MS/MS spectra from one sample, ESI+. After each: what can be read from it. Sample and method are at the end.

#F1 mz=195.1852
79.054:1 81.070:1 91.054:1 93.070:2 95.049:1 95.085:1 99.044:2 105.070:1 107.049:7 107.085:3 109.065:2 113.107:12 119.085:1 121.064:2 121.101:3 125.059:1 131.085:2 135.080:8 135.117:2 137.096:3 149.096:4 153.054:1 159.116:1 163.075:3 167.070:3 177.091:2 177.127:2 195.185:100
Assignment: Ion formula probably C12H23N2+. Observed at 2.7 min.

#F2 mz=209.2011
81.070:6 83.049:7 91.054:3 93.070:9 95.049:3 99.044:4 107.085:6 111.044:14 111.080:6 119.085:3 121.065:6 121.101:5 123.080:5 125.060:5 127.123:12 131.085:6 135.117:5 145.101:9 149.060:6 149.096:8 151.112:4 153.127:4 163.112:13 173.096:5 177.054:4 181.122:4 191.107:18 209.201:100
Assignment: Ion formula probably C13H25N2+. The call may need more than this one scan. Observed at 3.3 min.

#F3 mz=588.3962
79.054:3 81.070:4[C6H9+] 83.049:3 83.086:3 87.044:5[C4H7O2+] 89.060:26[C4H9O2+] 93.070:4 95.049:3 95.085:4 97.101:3 101.060:3 103.075:3 109.065:3 109.101:3 111.080:3 119.086:3 123.080:4 125.096:7 127.112:3 133.086:17[C6H13O3+] 133.101:4 135.081:3 151.076:3 159.138:4[C9H19O2+] 167.107:3 171.138:100[C10H19O2+] 189.112:4[C9H17O4+] 227.128:4
Assignment: Tentatively CCCCCCCC(=O)OCCOCCOCCOCCOCC(O)COCCOCCOCCOCCO or a related isomer (C27H54O12, [M+NH4]+). Class: Glycerolipids. Observed at 4.8 min.
Candidates for C27H54O12 [M+NH4]+, with the chance of each: CCCCCCCC(=O)OCCOCCOCCOCCOCC(O)COCCOCCOCCOCCO 0.30; CCCCCCCC(=O)OCCOCC(O)COCCOCCOCCOCCOCCOCCOCCO (in silico) 0.03; other 0.67

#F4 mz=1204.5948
83.049:7[C5H7O+] 111.044:18[C6H7O2+] 127.075:3 129.055:4 155.070:100[C8H11O3+] 173.081:23[C8H13O4+] 199.097:2 217.107:25[C10H17O5+] 261.133:7[C12H21O6+] 389.182:4 433.207:16[C20H33O10+] 477.231:4[C22H37O11+] 605.281:2 649.307:9 693.330:2 865.397:2
Assignment: C54H94NO28+; most likely C54H90O28 as [M+NH4]+. No structure assigned. Observed at 5.0 min.

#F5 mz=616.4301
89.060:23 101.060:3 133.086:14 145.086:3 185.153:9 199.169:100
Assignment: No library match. No formula scored well. Low-mass fragments fit 133.086 C6H13O3+, 89.060 C4H9O2+. Possible markers: 89.060 (polyethylene glycol unit). Observed at 5.3 min.

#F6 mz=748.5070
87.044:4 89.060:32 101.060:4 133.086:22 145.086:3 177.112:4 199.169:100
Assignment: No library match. Ranked ion formulas (unconfirmed): C41H70N3O9+ (97% of fragment height). Low-mass fragments fit 133.086 C6H13O3+, 89.060 C4H9O2+. Possible markers: 133.086 (polyethylene glycol unit), 89.060 (polyethylene glycol unit). Observed at 5.3 min.

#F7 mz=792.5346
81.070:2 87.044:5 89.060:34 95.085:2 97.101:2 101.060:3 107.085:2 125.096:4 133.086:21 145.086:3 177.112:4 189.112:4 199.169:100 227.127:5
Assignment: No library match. No formula scored well. Low-mass fragments fit 133.086 C6H13O3+, 89.060 C4H9O2+. Possible markers: 133.086 (polyethylene glycol unit), 89.060 (polyethylene glycol unit). Observed at 5.3 min.

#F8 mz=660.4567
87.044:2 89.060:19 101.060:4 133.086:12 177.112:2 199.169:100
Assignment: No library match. Ranked ion formulas (unconfirmed): C35H67NO8P+ (100% of fragment height). Low-mass fragments fit 133.086 C6H13O3+, 89.060 C4H9O2+. Possible markers: 89.060 (polyethylene glycol unit). Observed at 5.4 min.

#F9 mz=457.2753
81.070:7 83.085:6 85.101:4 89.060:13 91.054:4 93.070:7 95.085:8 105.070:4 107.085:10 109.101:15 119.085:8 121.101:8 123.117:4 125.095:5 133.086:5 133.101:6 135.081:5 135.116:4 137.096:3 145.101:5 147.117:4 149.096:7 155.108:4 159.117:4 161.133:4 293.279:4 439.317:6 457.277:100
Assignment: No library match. Ranked ion formulas (unconfirmed): C19H41N2O10+ (95% of fragment height). Low-mass fragments fit 161.133 C12H17+, 159.117 C12H15+, 149.096 C10H13O+, 147.117 C11H15+, 145.101 C11H13+, 137.096 C9H13O+, 135.116 C10H15+, 133.101 C10H13+, 133.086 C6H13O3+, 123.117 C9H15+, 121.101 C9H13+, 119.085 C9H11+, 109.101 C8H13+, 107.085 C8H11+, 105.070 C8H9+, 95.085 C7H11+, 93.070 C7H9+, 91.054 C7H7+, 89.060 C4H9O2+, 85.101 C6H13+, 83.085 C6H11+, 81.070 C6H9+. Possible markers: 133.086 (polyethylene glycol unit), 91.054 (benzyl or tropylium), 89.060 (polyethylene glycol unit). Observed at 6.0 min.

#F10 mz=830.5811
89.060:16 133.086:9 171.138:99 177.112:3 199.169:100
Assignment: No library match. No formula scored well. Low-mass fragments fit 171.138 C10H19O2+, 133.086 C6H13O3+, 89.060 C4H9O2+. Possible markers: 89.060 (polyethylene glycol unit). Observed at 7.2 min.

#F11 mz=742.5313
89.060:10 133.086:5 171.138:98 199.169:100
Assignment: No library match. Ranked ion formulas (unconfirmed): C37H76NO13+ (93% of fragment height). The first would be C37H72O13 as [M+NH4]+. Assuming C37H76NO13+: main product ions: 199.169 C12H23O2+, 171.138 C10H19O2+, 133.086 C6H13O3+, 89.060 C4H9O2+. Observed at 7.3 min.

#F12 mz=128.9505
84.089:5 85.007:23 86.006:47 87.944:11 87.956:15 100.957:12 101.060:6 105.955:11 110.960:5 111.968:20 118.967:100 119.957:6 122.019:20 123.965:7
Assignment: Likely inorganic or metal-containing ion. Observed at 9.8 min.

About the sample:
Study organism: Homo sapiens
Instrument: Q Exactive
Preparation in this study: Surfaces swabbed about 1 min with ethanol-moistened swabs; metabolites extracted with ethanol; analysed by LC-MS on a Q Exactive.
Extract: ethanol
Material: surface swab
Setting: house
Project: Homechem LCMS data
